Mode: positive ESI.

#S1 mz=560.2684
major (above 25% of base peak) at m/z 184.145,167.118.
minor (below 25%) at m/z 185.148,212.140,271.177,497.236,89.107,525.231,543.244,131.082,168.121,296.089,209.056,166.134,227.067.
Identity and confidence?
Ion formula probably C22H38N7O10+. A better scan would help confirm this. Elutes at 65 s.
Annotated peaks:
  89.107 = C4H13N2+
  131.082 = C5H11N2O2+
  166.134 = C9H16N3+
  167.118 = C9H15N2O+
  184.145 = C9H18N3O+
  212.140 = C10H18N3O2+
  227.067 = C9H11N2O5+
  271.177 = C12H23N4O3+
  497.236 = C21H33N6O8+
  525.231 = C22H33N6O9+

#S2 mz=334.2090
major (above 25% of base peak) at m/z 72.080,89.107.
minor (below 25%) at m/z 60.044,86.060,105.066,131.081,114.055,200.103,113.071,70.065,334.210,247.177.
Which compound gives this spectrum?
By mass alone: 131.081 C5H11N2O2+, 114.055 C5H8NO2+, 113.071 C5H9N2O+, 105.066 C3H9N2O2+, 89.107 C4H13N2+, 86.060 C4H8NO+, 72.080 C4H10N+, 70.065 C4H8N+, 60.044 C2H6NO+. No confident formula. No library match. Elutes at 60 s.

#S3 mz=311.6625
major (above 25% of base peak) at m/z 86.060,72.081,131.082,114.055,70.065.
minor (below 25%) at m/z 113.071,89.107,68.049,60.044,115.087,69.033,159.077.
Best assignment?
By mass alone: 89.107 C4H13N2+, 86.060 C4H8NO+, 72.081 C4H10N+, 70.065 C4H8N+, 69.033 C4H5O+, 68.049 C4H6N+, 60.044 C2H6NO+. Possible markers: 70.065 (proline immonium). No confident formula. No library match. Elutes at 58 s.

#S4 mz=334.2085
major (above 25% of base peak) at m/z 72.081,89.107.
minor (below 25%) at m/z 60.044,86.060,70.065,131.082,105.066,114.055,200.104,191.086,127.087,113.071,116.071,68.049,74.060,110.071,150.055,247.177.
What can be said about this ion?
By mass alone: 131.082 C5H11N2O2+, 127.087 C6H11N2O+, 116.071 C5H10NO2+, 114.055 C5H8NO2+, 113.071 C5H9N2O+, 105.066 C3H9N2O2+, 89.107 C4H13N2+, 86.060 C4H8NO+, 72.081 C4H10N+, 70.065 C4H8N+, 68.049 C4H6N+, 60.044 C2H6NO+. Possible markers: 70.065 (proline immonium). No confident formula. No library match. Elutes at 75 s.

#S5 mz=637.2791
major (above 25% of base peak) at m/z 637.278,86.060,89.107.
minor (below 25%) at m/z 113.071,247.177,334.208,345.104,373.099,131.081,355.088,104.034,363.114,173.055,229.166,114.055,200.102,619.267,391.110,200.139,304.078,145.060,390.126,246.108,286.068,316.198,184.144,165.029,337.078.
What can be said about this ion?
[M+H]+ of C23H40N8O13; a weak lead is Malleobactin A, NCCCCNC(=O)C(CCCN(O)C=O)NC(=O)C(CO)NC(=O)C(NC(=O)C(CCC[N+](=O)[O-])NC=O)C(O)C(=O)O or something close to it. Likely class: Carboxylic acids and derivatives. Elutes at 73 s.
Annotated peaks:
  86.060 = C4H8NO+
  89.107 = C4H13N2+
  104.034 = C3H6NO3+
  113.071 = C5H9N2O+
  114.055 = C5H8NO2+
  131.081 = C5H11N2O2+
  145.060 = C5H9N2O3+
  165.029 = C7H5N2O3+
  173.055 = C6H9N2O4+
  184.144 = C9H18N3O+
  200.102 = C8H14N3O3+
  200.139 = C9H18N3O2+
  229.166 = C10H21N4O2+
  246.108 = C9H16N3O5+
  247.177 = C10H23N4O3+
  316.198 = C13H26N5O4+
  334.208 = C13H28N5O5+
  373.099 = C13H17N4O9+
  390.126 = C13H20N5O9+
  391.110 = C13H19N4O10+
  619.267 = C23H39N8O12+
  637.278 = C23H41N8O13+ precursor
Structure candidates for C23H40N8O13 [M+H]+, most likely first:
  Malleobactin A, NCCCCNC(=O)C(CCCN(O)C=O)NC(=O)C(CO)NC(=O)C(NC(=O)C(CCC[N+](=O)[O-])NC=O)C(O)C(=O)O 37%
  not listed 63%

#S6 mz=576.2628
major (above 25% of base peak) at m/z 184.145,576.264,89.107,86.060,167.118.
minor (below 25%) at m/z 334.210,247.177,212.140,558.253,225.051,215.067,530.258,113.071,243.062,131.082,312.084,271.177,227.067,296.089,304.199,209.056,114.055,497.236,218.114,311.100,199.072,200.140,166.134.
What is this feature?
Likely formula C22H37N7O11 ([M+H]+, ion C22H38N7O11+). A better scan would help confirm this. Elutes at 66 s.
Annotated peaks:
  86.060 = C4H8NO+
  89.107 = C4H13N2+
  113.071 = C5H9N2O+
  114.055 = C5H8NO2+
  131.082 = C5H11N2O2+
  166.134 = C9H16N3+
  167.118 = C9H15N2O+
  184.145 = C9H18N3O+
  199.072 = C8H11N2O4+
  200.140 = C9H18N3O2+
  209.056 = C9H9N2O4+
  212.140 = C10H18N3O2+
  247.177 = C10H23N4O3+
  271.177 = C12H23N4O3+
  296.089 = C13H10N7O2+
  334.210 = C13H28N5O5+
  497.236 = C21H33N6O8+
  530.258 = C21H36N7O9+
  558.253 = C22H36N7O10+
  576.264 = C22H38N7O11+ precursor

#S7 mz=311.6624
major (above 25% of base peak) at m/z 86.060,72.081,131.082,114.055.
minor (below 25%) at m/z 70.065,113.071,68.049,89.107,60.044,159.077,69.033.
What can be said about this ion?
By mass alone: 89.107 C4H13N2+, 86.060 C4H8NO+, 72.081 C4H10N+, 70.065 C4H8N+, 69.033 C4H5O+, 68.049 C4H6N+, 60.044 C2H6NO+. Possible markers: 70.065 (proline immonium). No confident formula. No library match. Elutes at 65 s.

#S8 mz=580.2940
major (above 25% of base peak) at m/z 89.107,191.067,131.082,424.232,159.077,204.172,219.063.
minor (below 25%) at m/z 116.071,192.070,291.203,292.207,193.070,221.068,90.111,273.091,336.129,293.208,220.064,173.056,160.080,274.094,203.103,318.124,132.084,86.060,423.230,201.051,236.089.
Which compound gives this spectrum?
By mass alone: 173.056 C6H9N2O4+, 159.077 C6H11N2O3+, 131.082 C5H11N2O2+, 116.071 C5H10NO2+, 89.107 C4H13N2+, 86.060 C4H8NO+. No confident formula. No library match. Elutes at 59 s.

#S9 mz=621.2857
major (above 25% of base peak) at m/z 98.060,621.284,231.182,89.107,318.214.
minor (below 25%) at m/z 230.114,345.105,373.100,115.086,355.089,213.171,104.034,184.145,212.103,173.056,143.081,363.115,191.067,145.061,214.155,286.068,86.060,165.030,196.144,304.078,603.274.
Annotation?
Likely formula C23H40N8O12 ([M+H]+, ion C23H41N8O12+). A better scan would help confirm this. Elutes at 73 s.
Annotated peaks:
  86.060 = C4H8NO+
  89.107 = C4H13N2+
  98.060 = C5H8NO+
  104.034 = C3H6NO3+
  115.086 = C5H11N2O+
  143.081 = C6H11N2O2+
  145.061 = C5H9N2O3+
  165.030 = C7H5N2O3+
  173.056 = C6H9N2O4+
  184.145 = C9H18N3O+
  191.067 = C6H11N2O5+
  196.144 = C10H18N3O+
  212.103 = C9H14N3O3+
  213.171 = C10H21N4O+
  214.155 = C10H20N3O2+
  231.182 = C10H23N4O2+
  318.214 = C13H28N5O4+
  345.105 = C12H17N4O8+
  355.089 = C13H15N4O8+
  363.115 = C12H19N4O9+
  373.100 = C13H17N4O9+
  603.274 = C23H39N8O11+
  621.284 = C23H41N8O12+ precursor

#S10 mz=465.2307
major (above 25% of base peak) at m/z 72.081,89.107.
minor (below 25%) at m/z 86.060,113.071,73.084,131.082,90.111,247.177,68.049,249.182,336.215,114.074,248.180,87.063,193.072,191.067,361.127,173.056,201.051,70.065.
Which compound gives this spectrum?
Likely formula C17H32N6O9 ([M+H]+, ion C17H33N6O9+). Likely class: Carboxylic acids and derivatives. A better scan would help confirm this. Elutes at 59 s.
Annotated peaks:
  68.049 = C4H6N+
  70.065 = C4H8N+
  72.081 = C4H10N+
  86.060 = C4H8NO+
  89.107 = C4H13N2+
  113.071 = C5H9N2O+
  131.082 = C5H11N2O2+
  191.067 = C6H11N2O5+
  247.177 = C10H23N4O3+
  249.182 = C12H21N6+
Structure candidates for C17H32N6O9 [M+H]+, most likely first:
  NCCCCNC(=O)C(CCCN(O)C=O)NC(=O)C(CO)NC(=O)C(N)C(O)C(=O)O (in silico) 14%
  not listed 86%

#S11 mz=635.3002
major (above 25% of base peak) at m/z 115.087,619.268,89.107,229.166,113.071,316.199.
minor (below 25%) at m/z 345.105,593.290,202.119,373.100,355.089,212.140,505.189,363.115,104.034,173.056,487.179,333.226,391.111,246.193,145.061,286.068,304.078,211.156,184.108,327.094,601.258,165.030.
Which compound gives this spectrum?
Likely formula C24H42N8O12 ([M+H]+, ion C24H43N8O12+). A better scan would help confirm this. Elutes at 67 s.
Annotated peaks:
  89.107 = C4H13N2+
  104.034 = C3H6NO3+
  113.071 = C5H9N2O+
  115.087 = C5H11N2O+
  145.061 = C5H9N2O3+
  165.030 = C7H5N2O3+
  173.056 = C6H9N2O4+
  184.108 = C8H14N3O2+
  202.119 = C8H16N3O3+
  211.156 = C10H19N4O+
  212.140 = C10H18N3O2+
  229.166 = C10H21N4O2+
  246.193 = C10H24N5O2+
  316.199 = C13H26N5O4+
  333.226 = C13H29N6O4+
  355.089 = C13H15N4O8+
  363.115 = C12H19N4O9+
  373.100 = C13H17N4O9+
  487.179 = C18H27N6O10+
  505.189 = C18H29N6O11+
  593.290 = C22H41N8O11+
  601.258 = C23H37N8O11+
  619.268 = C23H39N8O12+
Structure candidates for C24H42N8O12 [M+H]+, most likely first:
  NCCCCNC(=O)C(CCCN(O)C=O)NC(=O)C(CO)NC(=O)C(NC(=O)C(CCCNC=O)NC=O)C(O)C(=O)O (in silico) 13%
  not listed 87%

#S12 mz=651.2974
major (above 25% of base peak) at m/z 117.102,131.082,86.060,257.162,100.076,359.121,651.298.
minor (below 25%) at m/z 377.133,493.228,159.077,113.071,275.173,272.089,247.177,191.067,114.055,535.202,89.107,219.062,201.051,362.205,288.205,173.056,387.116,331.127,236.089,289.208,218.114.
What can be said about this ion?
[M+H]+ of C24H42N8O13; a weak lead is Malleobactin E, NCCCCNC(=O)C(CCCN(O)C=O)NC(=O)C(CO)NC(=O)C(NC(=O)C(CCCN(O)C=O)NC=O)C(O)C(=O)O or something close to it. Elutes at 74 s.
Annotated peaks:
  86.060 = C4H8NO+
  89.107 = C4H13N2+
  100.076 = C5H10NO+
  113.071 = C5H9N2O+
  114.055 = C5H8NO2+
  117.102 = C5H13N2O+
  131.082 = C5H11N2O2+
  159.077 = C6H11N2O3+
  173.056 = C6H9N2O4+
  191.067 = C6H11N2O5+
  218.114 = C8H16N3O4+
  247.177 = C10H23N4O3+
  257.162 = C11H21N4O3+
  272.089 = C11H10N7O2+
  275.173 = C12H19N8+
  331.127 = C13H15N8O3+
  377.133 = C15H23NO10+•
  651.298 = C24H43N8O13+ precursor

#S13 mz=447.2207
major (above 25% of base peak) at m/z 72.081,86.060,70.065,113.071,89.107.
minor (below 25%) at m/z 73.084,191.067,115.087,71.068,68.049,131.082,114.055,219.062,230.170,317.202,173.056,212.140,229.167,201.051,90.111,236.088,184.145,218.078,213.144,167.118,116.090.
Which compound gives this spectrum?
By mass alone: 173.056 C6H9N2O4+, 131.082 C5H11N2O2+, 115.087 C5H11N2O+, 114.055 C5H8NO2+, 113.071 C5H9N2O+, 89.107 C4H13N2+, 86.060 C4H8NO+, 72.081 C4H10N+, 70.065 C4H8N+, 68.049 C4H6N+. Possible markers: 70.065 (proline immonium). Tentative formulas, best first: C17H31N6O8+ 0.30. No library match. Elutes at 59 s.

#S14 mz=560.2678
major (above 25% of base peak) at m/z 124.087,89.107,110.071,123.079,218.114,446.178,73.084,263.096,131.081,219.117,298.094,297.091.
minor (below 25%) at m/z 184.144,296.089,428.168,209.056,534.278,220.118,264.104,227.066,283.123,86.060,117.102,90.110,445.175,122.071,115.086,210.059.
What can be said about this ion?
Ion formula probably C22H38N7O10+. A better scan would help confirm this. Elutes at 72 s.
Annotated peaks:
  86.060 = C4H8NO+
  89.107 = C4H13N2+
  110.071 = C5H8N3+
  115.086 = C5H11N2O+
  117.102 = C5H13N2O+
  122.071 = C6H8N3+
  123.079 = C6H9N3+•
  124.087 = C6H10N3+
  131.081 = C5H11N2O2+
  184.144 = C9H18N3O+
  209.056 = C9H9N2O4+
  218.114 = C8H16N3O4+
  219.117 = C17H15+
  220.118 = C9H18NO5+
  227.066 = C9H11N2O5+
  298.094 = C14H12N5O3+
  428.168 = C19H22N7O5+

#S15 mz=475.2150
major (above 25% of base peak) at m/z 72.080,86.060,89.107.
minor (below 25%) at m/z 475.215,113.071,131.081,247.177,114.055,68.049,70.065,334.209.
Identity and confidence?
Ion formula probably C18H31N6O9+. Elutes at 59 s.
Annotated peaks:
  68.049 = C4H6N+
  70.065 = C4H8N+
  72.080 = C4H10N+
  86.060 = C4H8NO+
  89.107 = C4H13N2+
  113.071 = C5H9N2O+
  114.055 = C5H8NO2+
  131.081 = C5H11N2O2+
  247.177 = C10H23N4O3+
  334.209 = C13H28N5O5+
  475.215 = C18H31N6O9+ precursor

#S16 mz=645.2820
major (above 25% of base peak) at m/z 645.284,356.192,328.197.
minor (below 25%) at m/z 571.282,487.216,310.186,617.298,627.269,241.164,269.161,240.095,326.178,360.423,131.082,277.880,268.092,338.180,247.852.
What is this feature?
Likely formula C23H42N8O12 ([M+Na]+, ion C23H42N8NaO12+). Another ion of the same compound would help confirm this. Elutes at 57 s.
Annotated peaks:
  241.164 = C9H22N4NaO2+
  326.178 = C9H24N7O6+
  571.282 = C21H40N8NaO9+
  645.284 = C23H42N8NaO12+ precursor

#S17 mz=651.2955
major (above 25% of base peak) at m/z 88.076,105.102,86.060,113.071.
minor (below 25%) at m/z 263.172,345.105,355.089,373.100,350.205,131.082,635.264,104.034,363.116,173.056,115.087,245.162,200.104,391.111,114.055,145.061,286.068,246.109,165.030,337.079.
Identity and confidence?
Likely formula C24H42N8O13 ([M+H]+, ion C24H43N8O13+). A better scan would help confirm this. Elutes at 68 s.
Annotated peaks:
  86.060 = C4H8NO+
  88.076 = C4H10NO+
  104.034 = C3H6NO3+
  105.102 = C4H13N2O+
  113.071 = C5H9N2O+
  114.055 = C5H8NO2+
  115.087 = C5H11N2O+
  131.082 = C5H11N2O2+
  145.061 = C5H9N2O3+
  165.030 = C7H5N2O3+
  173.056 = C6H9N2O4+
  200.104 = C8H14N3O3+
  245.162 = C10H21N4O3+
  350.205 = C13H28N5O6+
  363.116 = C12H19N4O9+
  635.264 = C23H39N8O13+

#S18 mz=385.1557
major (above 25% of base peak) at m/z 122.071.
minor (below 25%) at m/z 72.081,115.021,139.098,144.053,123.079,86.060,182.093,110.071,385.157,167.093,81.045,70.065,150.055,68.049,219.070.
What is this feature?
By mass alone: 139.098 C6H11N4+, 122.071 C6H8N3+, 110.071 C5H8N3+, 86.060 C4H8NO+, 81.045 C4H5N2+, 72.081 C4H10N+, 70.065 C4H8N+. No confident formula. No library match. Elutes at 79 s.

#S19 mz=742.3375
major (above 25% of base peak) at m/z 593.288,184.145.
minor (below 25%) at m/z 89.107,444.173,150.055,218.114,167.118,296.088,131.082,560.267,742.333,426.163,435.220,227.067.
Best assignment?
By mass alone: 167.118 C9H15N2O+, 131.082 C5H11N2O2+, 89.107 C4H13N2+. Tentative formulas, best first: C38H52N3O10S+ 0.27; C29H52N5O17+ 0.08. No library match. Elutes at 77 s.

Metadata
Organism or sample type: Burkholderia
Instrument: Orbitrap ID-X
Study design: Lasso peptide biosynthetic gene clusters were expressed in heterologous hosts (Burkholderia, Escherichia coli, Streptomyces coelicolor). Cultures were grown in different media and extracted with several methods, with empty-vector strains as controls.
Extract: XAD resin
Genotype: empty vector control
Method: Orbitrap ID-X LC-MS/MS
Study: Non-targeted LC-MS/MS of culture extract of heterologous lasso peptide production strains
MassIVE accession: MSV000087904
